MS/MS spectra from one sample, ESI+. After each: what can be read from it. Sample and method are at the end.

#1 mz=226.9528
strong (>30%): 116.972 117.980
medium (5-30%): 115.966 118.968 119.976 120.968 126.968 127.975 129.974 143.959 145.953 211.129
Likely inorganic or metal-containing ion. RT = 10.9 min

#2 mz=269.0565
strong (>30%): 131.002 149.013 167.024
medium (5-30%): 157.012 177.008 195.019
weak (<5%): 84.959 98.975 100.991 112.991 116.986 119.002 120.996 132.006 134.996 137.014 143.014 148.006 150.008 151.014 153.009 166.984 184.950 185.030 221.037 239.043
Likely metal adduct ion. RT = 12.3 min

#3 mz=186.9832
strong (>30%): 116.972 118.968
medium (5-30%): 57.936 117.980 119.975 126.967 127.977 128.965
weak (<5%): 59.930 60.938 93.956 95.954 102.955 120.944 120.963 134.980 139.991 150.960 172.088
Likely inorganic or metal-containing ion. RT = 10.9 min

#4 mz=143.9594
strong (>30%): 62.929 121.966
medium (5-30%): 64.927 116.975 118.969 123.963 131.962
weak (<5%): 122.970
Likely inorganic or metal-containing ion. RT = 11.1 min

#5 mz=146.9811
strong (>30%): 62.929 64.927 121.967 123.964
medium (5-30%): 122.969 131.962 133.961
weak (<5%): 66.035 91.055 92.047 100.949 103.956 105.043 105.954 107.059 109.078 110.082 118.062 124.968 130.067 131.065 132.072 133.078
Likely inorganic or metal-containing ion. RT = 12.1 min

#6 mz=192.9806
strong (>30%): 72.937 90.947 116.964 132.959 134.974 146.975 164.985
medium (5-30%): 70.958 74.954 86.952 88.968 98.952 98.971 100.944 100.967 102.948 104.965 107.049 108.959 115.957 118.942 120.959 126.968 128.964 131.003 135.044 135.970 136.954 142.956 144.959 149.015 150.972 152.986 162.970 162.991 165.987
Likely inorganic or metal-containing ion. RT = 12.4 min

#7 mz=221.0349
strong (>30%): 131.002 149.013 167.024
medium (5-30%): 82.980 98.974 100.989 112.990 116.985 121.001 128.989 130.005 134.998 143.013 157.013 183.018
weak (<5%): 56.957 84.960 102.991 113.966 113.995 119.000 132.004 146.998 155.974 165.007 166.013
Probably not a sample metabolite as such: calcium adduct ion, CaC6H13O6+. RT = 12.3 min

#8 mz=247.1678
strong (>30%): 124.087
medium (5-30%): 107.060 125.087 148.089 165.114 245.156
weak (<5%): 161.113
Tentative composition C12H19N6+. RT = 12.2 min.
Fragment ions: 165.114 C8H13N4+ | 124.087 C6H10N3+ | 107.060 C6H7N2+

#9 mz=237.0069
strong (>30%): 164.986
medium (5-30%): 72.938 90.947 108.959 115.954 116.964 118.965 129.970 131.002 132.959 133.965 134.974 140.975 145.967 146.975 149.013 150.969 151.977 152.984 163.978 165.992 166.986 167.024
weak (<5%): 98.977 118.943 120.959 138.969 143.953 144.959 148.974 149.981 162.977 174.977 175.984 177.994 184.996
Likely inorganic or metal-containing ion. RT = 12.4 min

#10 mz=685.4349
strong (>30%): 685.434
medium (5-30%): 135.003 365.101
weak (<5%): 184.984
Tentative composition C42H63NaO4P+. Another ion of the same compound would help confirm this. RT = 11.4 min

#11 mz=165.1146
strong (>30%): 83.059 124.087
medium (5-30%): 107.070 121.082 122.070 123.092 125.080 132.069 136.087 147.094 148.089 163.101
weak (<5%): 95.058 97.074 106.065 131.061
Tentative composition C8H13N4+. This scan alone may not settle the call. RT = 12.1 min.
Fragment ions: 148.089 C8H10N3+ | 136.087 C7H10N3+ | 124.087 C6H10N3+ | 123.092 C7H11N2+ | 106.065 C7H8N+

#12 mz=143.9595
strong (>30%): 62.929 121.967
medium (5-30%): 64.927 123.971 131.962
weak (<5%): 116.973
Likely inorganic or metal-containing ion. RT = 11.9 min

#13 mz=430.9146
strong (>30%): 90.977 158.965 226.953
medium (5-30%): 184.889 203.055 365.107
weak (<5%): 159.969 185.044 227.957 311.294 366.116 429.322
Likely inorganic or metal-containing ion. RT = 12.2 min

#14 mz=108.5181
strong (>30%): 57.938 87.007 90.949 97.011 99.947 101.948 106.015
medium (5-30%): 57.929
Likely inorganic or metal-containing ion. This scan alone may not settle the call. RT = 12.2 min

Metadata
Sample origin: Malus domestica
MS platform: maXis
Material: apple cider
Strain: Ribston Pippin
Method: maXis Impact, C18, positive
Extract: methanol-water (4:1)
Keywords: apple cider
MassIVE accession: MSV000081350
